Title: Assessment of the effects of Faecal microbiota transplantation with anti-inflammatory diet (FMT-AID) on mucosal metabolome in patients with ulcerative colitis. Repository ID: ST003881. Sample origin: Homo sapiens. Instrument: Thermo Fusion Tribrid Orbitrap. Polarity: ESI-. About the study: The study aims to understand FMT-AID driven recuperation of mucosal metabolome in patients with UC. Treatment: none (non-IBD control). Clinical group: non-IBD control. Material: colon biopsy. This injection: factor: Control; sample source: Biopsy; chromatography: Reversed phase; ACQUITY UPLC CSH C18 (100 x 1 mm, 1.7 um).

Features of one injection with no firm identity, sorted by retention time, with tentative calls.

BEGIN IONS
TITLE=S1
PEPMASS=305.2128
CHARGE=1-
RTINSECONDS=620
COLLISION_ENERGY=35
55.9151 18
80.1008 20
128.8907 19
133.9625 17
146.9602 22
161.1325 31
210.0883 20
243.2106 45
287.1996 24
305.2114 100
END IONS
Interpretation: The ion is C19H29O3-.

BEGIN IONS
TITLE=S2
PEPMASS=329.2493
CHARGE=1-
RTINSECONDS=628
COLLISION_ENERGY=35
83.0496 1
102.9328 3
146.9225 1
231.2107 3 C17H27- (loss of C5H6O2)
251.2003 2 C16H27O2- (loss of C6H6)
270.0091 4
285.0327 1
285.2574 16 C21H33- (loss of CO2)
311.2367 1 C22H31O- (loss of H2O)
329.2469 100 C22H33O2- (precursor)
END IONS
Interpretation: Likely the lipid FA 22:5 (C22H34O2, [M-H]-). Confidence 0.80.

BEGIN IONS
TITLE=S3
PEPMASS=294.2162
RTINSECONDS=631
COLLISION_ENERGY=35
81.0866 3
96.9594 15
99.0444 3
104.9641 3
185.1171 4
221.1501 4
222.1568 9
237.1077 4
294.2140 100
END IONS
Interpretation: The ion is C18H29O3-. What was isolated is the M+1 isotope of that ion.

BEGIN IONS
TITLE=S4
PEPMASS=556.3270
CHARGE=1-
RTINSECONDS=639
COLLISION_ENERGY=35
78.9585 2
100.9330 2
224.0681 9 C7H15NO5P-
225.2212 24 C15H29O-
271.2266 100 C16H31O3-
496.3023 43 C23H47NO8P- (loss of C2H4O2)
END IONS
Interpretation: Tentatively the lipid LPC 16:0;O (C24H50NO8P, [M+HCOO]-). Confidence 0.72.

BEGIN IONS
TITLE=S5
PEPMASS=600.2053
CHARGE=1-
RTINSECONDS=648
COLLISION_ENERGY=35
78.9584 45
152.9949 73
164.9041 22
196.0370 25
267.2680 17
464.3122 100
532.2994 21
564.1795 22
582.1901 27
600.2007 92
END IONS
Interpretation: Neutral losses: H2O to 582.1901, 2 H2O to 564.1795.

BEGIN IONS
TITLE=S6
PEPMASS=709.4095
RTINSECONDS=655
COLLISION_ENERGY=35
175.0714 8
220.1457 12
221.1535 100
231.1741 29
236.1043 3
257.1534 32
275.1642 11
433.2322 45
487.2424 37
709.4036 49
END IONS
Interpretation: Ranked ion formulas (unconfirmed): C40H57N2O9- 0.11.

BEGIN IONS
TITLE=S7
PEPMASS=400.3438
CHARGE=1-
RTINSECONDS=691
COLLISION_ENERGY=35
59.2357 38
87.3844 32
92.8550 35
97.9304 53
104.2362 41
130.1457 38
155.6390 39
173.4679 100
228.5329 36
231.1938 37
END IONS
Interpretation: Tentative composition C23H46NO4-. Some main peaks are unassigned, so the spectrum may be mixed.

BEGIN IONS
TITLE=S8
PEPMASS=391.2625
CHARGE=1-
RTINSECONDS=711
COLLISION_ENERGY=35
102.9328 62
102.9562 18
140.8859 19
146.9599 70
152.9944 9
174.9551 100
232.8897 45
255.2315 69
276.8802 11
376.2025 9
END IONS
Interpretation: Tentative composition C20H40O5P-. Another ion of the same compound would help confirm this. Some main peaks are unassigned, so the spectrum may be mixed.

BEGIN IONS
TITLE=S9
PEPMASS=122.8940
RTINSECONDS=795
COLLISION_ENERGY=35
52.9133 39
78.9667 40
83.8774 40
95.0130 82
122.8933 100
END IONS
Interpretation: Likely inorganic or metal-containing ion. Confidence 0.65.

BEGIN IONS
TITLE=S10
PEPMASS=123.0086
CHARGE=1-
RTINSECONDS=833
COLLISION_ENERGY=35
54.8927 22
75.0625 23
78.9196 20
95.0130 100 C5H3O2- (loss of CO)
123.0077 83 C6H3O3- (precursor)
END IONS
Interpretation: Tentative composition C6H3O3-. Confidence 0.54.
Possible structures for C6H4O3 [M-H]- (probability): Hydroxy-1,4-benzoquinone, O=C1C=CC(=O)C(O)=C1 0.34; not listed 0.66
